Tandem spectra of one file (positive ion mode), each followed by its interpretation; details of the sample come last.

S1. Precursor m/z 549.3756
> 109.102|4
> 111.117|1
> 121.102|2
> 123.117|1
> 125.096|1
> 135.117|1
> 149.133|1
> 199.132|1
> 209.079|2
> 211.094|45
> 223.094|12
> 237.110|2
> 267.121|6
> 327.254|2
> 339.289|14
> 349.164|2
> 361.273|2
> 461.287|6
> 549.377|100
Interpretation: Fragments with one fitting formula: 109.102 C8H13+. tR 7.2 min.

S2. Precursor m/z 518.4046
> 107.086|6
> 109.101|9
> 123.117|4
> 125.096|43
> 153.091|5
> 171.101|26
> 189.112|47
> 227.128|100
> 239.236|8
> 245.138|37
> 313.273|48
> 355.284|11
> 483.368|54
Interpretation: Fragments with one fitting formula: 171.101 C9H15O3+, 125.096 C8H13O+, 109.101 C8H13+, 107.086 C8H11+. tR 7.2 min.

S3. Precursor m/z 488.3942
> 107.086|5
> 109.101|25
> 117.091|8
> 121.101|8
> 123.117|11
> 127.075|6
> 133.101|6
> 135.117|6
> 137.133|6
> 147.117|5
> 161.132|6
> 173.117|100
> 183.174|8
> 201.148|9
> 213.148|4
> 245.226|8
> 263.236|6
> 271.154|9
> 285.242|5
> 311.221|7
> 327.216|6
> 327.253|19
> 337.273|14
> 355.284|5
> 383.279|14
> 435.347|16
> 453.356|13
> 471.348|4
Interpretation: Fragments with one fitting formula: 173.117 C9H17O3+, 161.132 C12H17+, 147.117 C11H15+, 137.133 C10H17+, 135.117 C10H15+, 133.101 C10H13+, 127.075 C7H11O2+, 123.117 C9H15+, 117.091 C6H13O2+, 109.101 C8H13+, 107.086 C8H11+. tR 7.2 min.

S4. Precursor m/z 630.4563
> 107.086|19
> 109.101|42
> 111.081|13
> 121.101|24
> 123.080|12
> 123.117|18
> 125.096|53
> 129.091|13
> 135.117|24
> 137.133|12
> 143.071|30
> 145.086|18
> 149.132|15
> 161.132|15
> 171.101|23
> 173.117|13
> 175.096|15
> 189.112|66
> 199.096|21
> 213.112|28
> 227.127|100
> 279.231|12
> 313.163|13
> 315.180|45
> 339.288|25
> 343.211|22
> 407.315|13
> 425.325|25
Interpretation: Fragments with one fitting formula: 173.117 C9H17O3+, 171.101 C9H15O3+, 161.132 C12H17+, 149.132 C11H17+, 145.086 C7H13O3+, 143.071 C7H11O3+, 137.133 C10H17+, 135.117 C10H15+, 129.091 C7H13O2+, 125.096 C8H13O+, 123.117 C9H15+, 123.080 C8H11O+, 111.081 C7H11O+, 109.101 C8H13+, 107.086 C8H11+. tR 7.2 min.

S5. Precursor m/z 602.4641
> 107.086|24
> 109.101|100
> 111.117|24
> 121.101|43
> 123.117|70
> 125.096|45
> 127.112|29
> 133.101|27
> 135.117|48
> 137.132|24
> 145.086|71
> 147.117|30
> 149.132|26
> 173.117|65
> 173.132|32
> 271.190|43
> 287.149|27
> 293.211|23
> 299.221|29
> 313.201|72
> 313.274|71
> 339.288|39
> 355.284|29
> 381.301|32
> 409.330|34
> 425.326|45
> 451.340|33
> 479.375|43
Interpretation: Fragments with one fitting formula: 173.132 C13H17+, 173.117 C9H17O3+, 149.132 C11H17+, 147.117 C11H15+, 145.086 C7H13O3+, 137.132 C10H17+, 135.117 C10H15+, 133.101 C10H13+, 127.112 C8H15O+, 125.096 C8H13O+, 123.117 C9H15+, 111.117 C8H15+, 109.101 C8H13+, 107.086 C8H11+. tR 7.2 min.

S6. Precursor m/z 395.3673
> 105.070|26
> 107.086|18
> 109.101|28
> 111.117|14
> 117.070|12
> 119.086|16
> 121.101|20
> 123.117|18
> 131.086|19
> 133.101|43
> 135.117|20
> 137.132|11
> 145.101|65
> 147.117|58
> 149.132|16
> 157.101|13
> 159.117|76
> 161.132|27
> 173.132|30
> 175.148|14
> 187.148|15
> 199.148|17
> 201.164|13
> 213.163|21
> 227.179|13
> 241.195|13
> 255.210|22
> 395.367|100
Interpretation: Fragments with one fitting formula: 173.132 C13H17+, 161.132 C12H17+, 159.117 C12H15+, 157.101 C12H13+, 149.132 C11H17+, 147.117 C11H15+, 145.101 C11H13+, 137.132 C10H17+, 135.117 C10H15+, 133.101 C10H13+, 131.086 C10H11+, 123.117 C9H15+, 119.086 C9H11+, 117.070 C9H9+, 111.117 C8H15+, 109.101 C8H13+, 107.086 C8H11+, 105.070 C8H9+. tR 7.2 min.

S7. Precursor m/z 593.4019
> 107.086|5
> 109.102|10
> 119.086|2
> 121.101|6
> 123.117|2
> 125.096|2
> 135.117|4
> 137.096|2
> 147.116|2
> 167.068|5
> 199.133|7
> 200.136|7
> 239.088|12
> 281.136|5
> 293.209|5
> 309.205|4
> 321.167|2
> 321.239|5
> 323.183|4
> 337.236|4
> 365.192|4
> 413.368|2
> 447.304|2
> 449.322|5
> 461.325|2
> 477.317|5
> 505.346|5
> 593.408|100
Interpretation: Fragments with one fitting formula: 147.116 C11H15+, 137.096 C9H13O+, 135.117 C10H15+, 125.096 C8H13O+, 123.117 C9H15+, 119.086 C9H11+, 109.102 C8H13+, 107.086 C8H11+. tR 7.2 min.

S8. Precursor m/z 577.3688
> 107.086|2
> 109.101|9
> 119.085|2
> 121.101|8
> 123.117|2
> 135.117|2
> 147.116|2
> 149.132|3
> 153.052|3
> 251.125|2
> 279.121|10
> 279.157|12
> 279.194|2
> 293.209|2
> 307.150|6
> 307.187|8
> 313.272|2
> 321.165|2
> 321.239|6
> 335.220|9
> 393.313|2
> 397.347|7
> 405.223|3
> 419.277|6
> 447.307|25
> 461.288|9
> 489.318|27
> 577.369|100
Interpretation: Fragments with one fitting formula: 149.132 C11H17+, 147.116 C11H15+, 135.117 C10H15+, 123.117 C9H15+, 119.085 C9H11+, 109.101 C8H13+, 107.086 C8H11+. tR 7.2 min.

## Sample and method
The study covers: Homo sapiens, Felis catus
MS platform: qExactive
Extract: 70% methanol swab extract
Method: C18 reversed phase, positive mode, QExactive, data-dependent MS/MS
Project: Fermentation Festival Samples GNPS
